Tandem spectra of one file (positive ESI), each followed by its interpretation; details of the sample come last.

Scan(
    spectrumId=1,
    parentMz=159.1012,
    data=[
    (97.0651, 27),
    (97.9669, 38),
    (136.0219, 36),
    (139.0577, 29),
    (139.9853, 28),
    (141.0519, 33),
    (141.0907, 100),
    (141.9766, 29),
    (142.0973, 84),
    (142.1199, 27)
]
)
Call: Main product ions: 141.0907 C8H13O2+, 97.0651 C6H9O+. Ion formula probably C8H15O3+. Some main peaks are unassigned, so the spectrum may be mixed. Observed at 60 s.

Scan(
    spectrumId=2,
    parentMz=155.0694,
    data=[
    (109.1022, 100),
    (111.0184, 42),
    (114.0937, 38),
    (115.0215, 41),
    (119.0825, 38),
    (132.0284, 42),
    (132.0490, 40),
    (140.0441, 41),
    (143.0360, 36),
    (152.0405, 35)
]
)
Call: Ion formula probably C8H11O3+. This scan alone may not settle the call. Some main peaks are unassigned, so the spectrum may be mixed. Observed at 65 s.

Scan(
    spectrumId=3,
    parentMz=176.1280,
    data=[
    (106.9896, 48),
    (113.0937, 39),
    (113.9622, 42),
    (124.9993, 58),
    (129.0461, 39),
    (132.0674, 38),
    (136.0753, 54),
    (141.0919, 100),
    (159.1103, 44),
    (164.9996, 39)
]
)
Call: Ion formula probably C8H18NO3+. Some main peaks are unassigned, so the spectrum may be mixed. Observed at 76 s.

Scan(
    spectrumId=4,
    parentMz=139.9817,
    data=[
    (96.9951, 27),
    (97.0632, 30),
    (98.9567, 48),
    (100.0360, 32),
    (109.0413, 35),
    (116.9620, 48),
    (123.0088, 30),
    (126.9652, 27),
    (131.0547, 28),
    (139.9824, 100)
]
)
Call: No confident match or formula. Observed at 82 s.

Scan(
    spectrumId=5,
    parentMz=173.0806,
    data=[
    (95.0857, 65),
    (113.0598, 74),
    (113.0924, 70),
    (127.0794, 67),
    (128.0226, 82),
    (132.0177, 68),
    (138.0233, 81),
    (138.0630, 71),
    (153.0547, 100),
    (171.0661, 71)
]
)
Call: Fragment formulas: 113.0598 C6H9O2+, 95.0857 C7H11+. Ion formula probably C8H13O4+. Some main peaks are unassigned, so the spectrum may be mixed. Observed at 97 s.

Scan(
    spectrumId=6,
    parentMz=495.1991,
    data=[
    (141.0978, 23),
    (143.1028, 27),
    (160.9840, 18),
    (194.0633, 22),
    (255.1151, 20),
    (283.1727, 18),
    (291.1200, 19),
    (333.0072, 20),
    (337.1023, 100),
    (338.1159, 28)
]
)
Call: No confident match or formula. Observed at 99 s.

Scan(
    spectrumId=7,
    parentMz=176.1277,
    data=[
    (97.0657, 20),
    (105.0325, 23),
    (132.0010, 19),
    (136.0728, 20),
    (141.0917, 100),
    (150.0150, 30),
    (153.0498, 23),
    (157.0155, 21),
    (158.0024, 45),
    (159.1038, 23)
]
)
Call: Main product ions: 141.0917 C8H13O2+, 97.0657 C6H9O+. Ion formula probably C8H18NO3+. Some main peaks are unassigned, so the spectrum may be mixed. Observed at 102 s.

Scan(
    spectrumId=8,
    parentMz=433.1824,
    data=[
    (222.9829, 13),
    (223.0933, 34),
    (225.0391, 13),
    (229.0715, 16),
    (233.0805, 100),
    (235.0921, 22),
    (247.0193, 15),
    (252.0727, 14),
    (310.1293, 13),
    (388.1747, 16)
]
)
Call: Formula candidates: C18H29N2O10+, score 0.22. Observed at 134 s.

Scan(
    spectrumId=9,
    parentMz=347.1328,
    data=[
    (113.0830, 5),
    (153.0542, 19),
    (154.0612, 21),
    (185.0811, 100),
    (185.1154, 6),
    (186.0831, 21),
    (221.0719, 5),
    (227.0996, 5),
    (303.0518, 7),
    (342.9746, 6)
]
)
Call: C15H23O9+; most likely C15H22O9 as [M+H]+. No structure assigned. This scan alone may not settle the call. (p = 0.82). Observed at 138 s.

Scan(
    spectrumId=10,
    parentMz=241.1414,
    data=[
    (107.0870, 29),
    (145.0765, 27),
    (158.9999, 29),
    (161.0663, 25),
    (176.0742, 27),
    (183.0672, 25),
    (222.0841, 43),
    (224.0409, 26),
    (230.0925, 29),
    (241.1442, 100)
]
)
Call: Ion formula probably C13H21O4+. This spectrum alone may not be enough to confirm it. Some main peaks are unassigned, so the spectrum may be mixed. Observed at 139 s.

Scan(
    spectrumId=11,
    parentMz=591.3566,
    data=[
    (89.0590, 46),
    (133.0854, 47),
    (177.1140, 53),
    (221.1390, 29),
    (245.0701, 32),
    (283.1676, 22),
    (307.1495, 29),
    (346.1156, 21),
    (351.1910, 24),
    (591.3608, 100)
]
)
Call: Ion formula probably C26H55O14+. This scan alone may not settle the call. Observed at 179 s.

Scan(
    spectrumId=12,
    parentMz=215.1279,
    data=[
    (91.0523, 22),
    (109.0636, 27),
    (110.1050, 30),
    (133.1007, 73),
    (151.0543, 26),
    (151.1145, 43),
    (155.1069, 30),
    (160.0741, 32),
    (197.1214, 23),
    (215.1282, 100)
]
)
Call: Peaks explained: 155.1069 C9H15O2+, 133.1007 C10H13+, 109.0636 C7H9O+. Ion formula C11H19O4+; adduct and structure open. Some main peaks are unassigned, so the spectrum may be mixed. Observed at 186 s.

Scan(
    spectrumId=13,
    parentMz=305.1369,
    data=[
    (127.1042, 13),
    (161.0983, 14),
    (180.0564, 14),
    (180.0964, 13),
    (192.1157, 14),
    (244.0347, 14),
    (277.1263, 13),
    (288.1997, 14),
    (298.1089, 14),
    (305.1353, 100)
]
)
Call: Ion formula probably C15H22NaO5+. This scan alone may not settle the call. Some main peaks are unassigned, so the spectrum may be mixed. Observed at 209 s.

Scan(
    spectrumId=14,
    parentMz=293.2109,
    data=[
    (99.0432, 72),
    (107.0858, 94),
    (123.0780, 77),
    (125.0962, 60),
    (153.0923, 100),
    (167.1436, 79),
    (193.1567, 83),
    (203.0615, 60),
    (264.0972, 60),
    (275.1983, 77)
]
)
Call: Assigned ions: 167.1436 C11H19O+, 153.0923 C9H13O2+, 107.0858 C8H11+. Ion formula probably C18H29O3+. Observed at 210 s.

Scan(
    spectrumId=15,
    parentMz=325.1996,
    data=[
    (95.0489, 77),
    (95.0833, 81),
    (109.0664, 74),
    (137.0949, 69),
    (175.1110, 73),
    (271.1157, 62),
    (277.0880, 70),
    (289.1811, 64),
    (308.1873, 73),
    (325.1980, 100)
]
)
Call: Ion formula probably C18H29O5+. This scan alone may not settle the call. Some main peaks are unassigned, so the spectrum may be mixed. Observed at 220 s.

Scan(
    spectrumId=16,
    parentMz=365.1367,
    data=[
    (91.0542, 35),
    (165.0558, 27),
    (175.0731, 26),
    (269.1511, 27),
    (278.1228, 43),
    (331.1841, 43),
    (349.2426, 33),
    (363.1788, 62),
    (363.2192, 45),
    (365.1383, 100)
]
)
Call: Ion formula probably C20H22NaO5+. This ion alone may not settle the call. Some main peaks are unassigned, so the spectrum may be mixed. Observed at 221 s.

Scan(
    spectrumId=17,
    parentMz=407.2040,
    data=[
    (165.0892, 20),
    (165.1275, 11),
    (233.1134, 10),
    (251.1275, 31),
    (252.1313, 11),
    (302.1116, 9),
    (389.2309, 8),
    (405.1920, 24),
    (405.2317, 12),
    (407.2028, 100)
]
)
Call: Unknown. Observed at 225 s.

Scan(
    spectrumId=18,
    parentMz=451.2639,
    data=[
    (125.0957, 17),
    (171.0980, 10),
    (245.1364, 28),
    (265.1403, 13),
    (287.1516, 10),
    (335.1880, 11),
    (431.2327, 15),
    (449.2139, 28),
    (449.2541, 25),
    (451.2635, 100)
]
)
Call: No annotation. Observed at 230 s.

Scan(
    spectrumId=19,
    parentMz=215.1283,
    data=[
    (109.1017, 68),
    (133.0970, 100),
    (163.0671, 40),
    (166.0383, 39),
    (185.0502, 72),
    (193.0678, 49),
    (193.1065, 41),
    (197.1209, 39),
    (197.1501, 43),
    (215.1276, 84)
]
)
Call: Ion formula probably C11H19O4+. Some main peaks are unassigned, so the spectrum may be mixed. Observed at 236 s.

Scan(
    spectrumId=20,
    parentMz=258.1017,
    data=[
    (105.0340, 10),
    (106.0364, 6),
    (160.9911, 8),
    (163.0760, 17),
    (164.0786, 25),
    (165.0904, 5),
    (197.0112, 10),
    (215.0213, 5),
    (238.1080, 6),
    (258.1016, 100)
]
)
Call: Unassigned. Observed at 247 s.

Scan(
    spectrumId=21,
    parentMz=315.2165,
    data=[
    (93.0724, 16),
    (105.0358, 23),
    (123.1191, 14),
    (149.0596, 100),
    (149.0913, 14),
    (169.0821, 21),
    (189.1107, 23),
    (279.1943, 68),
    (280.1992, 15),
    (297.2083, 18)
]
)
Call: Assigned ions: 297.2083 C17H29O4+, 279.1943 C17H27O3+, 189.1107 C9H17O4+, 149.0596 C9H9O2+. Ion formula probably C17H31O5+. (p = 0.63). Observed at 290 s.

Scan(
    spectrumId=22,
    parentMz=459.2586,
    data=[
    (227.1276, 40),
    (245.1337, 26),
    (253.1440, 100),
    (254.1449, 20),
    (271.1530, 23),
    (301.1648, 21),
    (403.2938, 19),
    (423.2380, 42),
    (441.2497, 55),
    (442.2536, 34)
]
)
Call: Precursor loses H2O to 441.2497, 2 H2O to 423.2380. Observed at 290 s.

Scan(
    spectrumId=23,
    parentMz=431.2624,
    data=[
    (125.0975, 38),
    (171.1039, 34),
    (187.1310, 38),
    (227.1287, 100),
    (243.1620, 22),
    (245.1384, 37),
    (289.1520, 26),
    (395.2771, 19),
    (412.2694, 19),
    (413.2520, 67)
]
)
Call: Precursor loses H2O to 413.2520. By mass alone: 125.0975 C8H13O+. Observed at 292 s.

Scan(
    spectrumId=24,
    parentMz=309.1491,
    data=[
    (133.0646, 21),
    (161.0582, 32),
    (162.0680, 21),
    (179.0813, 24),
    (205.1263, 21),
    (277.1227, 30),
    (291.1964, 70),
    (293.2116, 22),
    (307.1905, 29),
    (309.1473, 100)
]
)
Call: Ion formula probably C20H21O3+. This scan alone may not settle the call. Some main peaks are unassigned, so the spectrum may be mixed. Observed at 293 s.

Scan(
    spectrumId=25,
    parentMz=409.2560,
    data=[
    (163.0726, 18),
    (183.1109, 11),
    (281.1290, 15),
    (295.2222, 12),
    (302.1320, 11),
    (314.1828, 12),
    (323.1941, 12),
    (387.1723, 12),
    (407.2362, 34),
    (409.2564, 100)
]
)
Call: Unassigned. Observed at 295 s.

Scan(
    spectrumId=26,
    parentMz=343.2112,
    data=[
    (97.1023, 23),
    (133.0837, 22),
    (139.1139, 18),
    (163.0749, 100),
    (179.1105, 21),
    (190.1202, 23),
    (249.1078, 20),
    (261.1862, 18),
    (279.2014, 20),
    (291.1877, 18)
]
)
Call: By mass alone: 97.1023 C7H13+. Observed at 300 s.

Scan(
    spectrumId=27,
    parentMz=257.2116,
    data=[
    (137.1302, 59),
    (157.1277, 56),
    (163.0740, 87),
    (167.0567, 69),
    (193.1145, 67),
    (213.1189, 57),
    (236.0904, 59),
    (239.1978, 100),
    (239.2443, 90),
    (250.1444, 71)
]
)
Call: Ion formula probably C15H29O3+. Some main peaks are unassigned, so the spectrum may be mixed. Observed at 300 s.

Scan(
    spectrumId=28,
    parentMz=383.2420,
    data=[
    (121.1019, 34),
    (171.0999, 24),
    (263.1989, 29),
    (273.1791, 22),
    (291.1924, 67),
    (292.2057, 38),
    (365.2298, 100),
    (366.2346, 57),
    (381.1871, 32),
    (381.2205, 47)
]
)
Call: Precursor loses H2O to 365.2298. By mass alone: 121.1019 C9H13+. Observed at 303 s.

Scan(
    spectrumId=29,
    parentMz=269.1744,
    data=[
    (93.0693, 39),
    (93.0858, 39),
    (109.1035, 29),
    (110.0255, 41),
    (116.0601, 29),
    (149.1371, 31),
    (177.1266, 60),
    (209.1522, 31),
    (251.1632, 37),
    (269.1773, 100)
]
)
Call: Fragments: 251.1632 C15H23O3+, 177.1266 C12H17O+, 93.0693 C7H9+. Ion formula probably C15H25O4+. Some main peaks are unassigned, so the spectrum may be mixed. Observed at 304 s.

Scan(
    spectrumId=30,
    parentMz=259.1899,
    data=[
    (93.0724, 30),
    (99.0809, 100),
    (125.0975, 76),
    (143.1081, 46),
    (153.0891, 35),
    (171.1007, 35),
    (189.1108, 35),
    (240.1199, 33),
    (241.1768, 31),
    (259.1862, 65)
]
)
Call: Formula candidates: C14H27O4+, score 0.83. The first would be C14H26O4 as [M+H]+. If C14H27O4+: peaks explained: 125.0975 C8H13O+, 99.0809 C6H11O+. Observed at 335 s.

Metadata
Sample origin: Homo sapiens
MS platform: maXis (Bruker Daltonics maXis series)
Preparation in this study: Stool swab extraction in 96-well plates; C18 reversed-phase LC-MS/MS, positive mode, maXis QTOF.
Material: human stool
Title: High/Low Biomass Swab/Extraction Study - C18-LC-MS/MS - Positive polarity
